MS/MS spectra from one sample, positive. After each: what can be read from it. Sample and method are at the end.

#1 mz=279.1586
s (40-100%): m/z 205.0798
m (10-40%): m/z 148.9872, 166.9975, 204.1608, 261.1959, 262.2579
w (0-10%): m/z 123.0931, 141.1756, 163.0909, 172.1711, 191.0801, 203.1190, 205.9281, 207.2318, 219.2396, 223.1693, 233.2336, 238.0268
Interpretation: Composition C16H23O4+; not identified further. A better scan would help confirm this. Some main peaks are unassigned, so the spectrum may be mixed. Observed at 35.1 min.

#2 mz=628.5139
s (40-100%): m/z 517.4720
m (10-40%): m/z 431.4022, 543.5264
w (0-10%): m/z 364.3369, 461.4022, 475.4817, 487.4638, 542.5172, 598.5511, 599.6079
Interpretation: Reads as inorganic or metal-containing ion. A better scan would help confirm this. Confidence 0.76. Observed at 35.1 min.

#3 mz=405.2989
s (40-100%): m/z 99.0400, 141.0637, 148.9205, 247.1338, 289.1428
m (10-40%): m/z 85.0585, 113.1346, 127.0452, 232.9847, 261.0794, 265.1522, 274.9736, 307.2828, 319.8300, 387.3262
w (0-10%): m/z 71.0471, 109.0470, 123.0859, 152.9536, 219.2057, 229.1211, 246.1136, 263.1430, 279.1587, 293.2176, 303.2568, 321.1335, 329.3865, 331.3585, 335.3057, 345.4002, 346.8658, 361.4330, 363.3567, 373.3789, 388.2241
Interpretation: Ion formula probably C25H41O4+. A better scan would help confirm this. Some main peaks are unassigned, so the spectrum may be mixed. Observed at 35.2 min.

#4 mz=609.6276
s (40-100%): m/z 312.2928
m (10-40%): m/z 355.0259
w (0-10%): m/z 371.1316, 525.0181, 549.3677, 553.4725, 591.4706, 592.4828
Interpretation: Reads as siloxane background ion. A better scan would help confirm this. Confidence 0.93. Observed at 35.2 min.

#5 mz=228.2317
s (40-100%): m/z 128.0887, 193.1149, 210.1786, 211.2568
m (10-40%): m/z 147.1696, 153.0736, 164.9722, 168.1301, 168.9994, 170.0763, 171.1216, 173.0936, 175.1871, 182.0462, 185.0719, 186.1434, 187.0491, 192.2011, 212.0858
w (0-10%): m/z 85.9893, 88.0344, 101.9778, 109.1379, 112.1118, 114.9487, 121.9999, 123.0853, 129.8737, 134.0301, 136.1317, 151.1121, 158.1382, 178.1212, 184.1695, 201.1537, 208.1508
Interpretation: Ion formula probably C14H30NO+. Observed at 35.4 min.

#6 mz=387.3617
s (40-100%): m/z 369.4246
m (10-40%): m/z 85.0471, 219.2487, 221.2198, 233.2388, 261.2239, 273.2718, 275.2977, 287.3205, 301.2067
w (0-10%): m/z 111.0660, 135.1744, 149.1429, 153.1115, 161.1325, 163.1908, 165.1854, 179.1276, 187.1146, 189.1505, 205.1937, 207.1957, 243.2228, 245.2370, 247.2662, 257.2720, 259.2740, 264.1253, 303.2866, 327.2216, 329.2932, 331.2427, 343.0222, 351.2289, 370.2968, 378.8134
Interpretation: Composition C27H47O+; not identified further. A better scan would help confirm this. Some main peaks are unassigned, so the spectrum may be mixed. Observed at 35.5 min.

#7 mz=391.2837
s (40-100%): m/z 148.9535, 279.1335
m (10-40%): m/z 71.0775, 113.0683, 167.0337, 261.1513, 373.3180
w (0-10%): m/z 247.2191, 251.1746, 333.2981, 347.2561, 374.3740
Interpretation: Ion formula probably C24H39O4+. A better scan would help confirm this. Some main peaks are unassigned, so the spectrum may be mixed. Observed at 35.6 min.

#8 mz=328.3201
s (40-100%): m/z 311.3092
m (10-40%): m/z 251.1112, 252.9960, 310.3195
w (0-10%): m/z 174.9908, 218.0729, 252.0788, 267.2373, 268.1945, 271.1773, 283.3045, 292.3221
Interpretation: Ion formula probably C20H42NO2+. Some main peaks are unassigned, so the spectrum may be mixed. Observed at 35.6 min.

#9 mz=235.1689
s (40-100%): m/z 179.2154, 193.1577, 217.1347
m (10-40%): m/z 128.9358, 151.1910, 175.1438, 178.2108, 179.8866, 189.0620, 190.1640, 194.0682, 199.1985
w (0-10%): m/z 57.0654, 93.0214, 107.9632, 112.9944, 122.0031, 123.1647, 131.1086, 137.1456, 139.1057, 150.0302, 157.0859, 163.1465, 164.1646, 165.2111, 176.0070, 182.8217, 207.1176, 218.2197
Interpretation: Ion formula probably C15H23O2+. Observed at 35.7 min.

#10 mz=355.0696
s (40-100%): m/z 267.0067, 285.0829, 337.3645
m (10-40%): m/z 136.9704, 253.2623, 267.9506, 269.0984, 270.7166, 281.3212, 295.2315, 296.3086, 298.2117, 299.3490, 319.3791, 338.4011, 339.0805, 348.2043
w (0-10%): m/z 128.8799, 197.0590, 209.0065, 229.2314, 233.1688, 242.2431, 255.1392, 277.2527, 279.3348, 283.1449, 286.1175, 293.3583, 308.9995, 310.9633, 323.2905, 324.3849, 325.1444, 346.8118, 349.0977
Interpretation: Reads as siloxane background ion. A better scan would help confirm this. Confidence 0.93. Observed at 35.8 min.

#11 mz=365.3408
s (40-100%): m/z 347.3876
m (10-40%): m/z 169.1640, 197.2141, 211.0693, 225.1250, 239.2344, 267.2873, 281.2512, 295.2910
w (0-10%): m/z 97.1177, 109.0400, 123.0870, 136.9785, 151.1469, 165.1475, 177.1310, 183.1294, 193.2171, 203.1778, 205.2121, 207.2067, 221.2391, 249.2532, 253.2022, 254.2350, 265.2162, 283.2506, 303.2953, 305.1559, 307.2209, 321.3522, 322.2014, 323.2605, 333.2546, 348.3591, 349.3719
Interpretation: Composition C24H45O2+; not identified further. A better scan would help confirm this. Some main peaks are unassigned, so the spectrum may be mixed. Observed at 35.8 min.

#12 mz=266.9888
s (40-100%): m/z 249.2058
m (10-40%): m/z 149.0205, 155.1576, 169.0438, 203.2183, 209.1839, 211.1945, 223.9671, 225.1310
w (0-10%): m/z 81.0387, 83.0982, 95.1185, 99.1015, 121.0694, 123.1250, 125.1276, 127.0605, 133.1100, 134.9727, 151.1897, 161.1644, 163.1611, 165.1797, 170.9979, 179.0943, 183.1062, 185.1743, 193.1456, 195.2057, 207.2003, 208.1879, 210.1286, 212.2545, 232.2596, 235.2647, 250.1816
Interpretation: Reads as inorganic or metal-containing ion. A better scan would help confirm this. Confidence 0.78. Observed at 35.8 min.

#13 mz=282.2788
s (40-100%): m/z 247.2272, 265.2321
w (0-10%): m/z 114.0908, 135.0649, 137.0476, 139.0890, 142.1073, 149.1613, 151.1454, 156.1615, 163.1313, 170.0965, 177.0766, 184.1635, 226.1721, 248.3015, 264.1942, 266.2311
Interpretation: Composition C18H36NO+; not identified further. A better scan would help confirm this. Some main peaks are unassigned, so the spectrum may be mixed. Observed at 35.9 min.

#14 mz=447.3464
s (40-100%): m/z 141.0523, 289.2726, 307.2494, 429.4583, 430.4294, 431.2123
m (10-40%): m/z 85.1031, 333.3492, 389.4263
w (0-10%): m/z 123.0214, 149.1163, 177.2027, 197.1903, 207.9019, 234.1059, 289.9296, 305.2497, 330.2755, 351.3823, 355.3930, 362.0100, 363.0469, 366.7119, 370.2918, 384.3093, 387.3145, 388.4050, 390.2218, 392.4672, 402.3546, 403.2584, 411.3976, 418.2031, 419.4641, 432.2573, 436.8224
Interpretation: Ion formula probably C28H47O4+. Some main peaks are unassigned, so the spectrum may be mixed. Observed at 36.0 min.

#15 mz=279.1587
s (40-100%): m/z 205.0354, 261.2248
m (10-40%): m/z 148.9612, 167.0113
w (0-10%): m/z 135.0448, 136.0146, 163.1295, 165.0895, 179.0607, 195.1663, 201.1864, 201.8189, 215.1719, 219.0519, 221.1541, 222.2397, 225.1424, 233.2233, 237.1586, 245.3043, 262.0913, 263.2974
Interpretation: Composition C16H23O4+; not identified further. A better scan would help confirm this. Some main peaks are unassigned, so the spectrum may be mixed. Observed at 36.1 min.

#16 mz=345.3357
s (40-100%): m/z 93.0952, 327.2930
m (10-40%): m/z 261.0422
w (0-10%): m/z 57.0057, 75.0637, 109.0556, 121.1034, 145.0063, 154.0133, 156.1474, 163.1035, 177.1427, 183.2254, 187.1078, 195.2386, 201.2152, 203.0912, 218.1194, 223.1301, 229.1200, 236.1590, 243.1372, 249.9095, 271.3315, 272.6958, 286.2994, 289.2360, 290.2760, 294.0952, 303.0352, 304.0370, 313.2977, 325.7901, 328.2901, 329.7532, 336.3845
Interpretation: Ion formula probably C21H45O3+. A better scan would help confirm this. Some main peaks are unassigned, so the spectrum may be mixed. Observed at 36.1 min.

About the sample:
Species: Homo sapiens
MS platform: LTQ Orbitrap Velos
Time: 0 hours
Method: lipidomics, positive mode
Treatment: MERS-CoV delta35 mutant infection
Material: Calu-3 2B4 cells
Title: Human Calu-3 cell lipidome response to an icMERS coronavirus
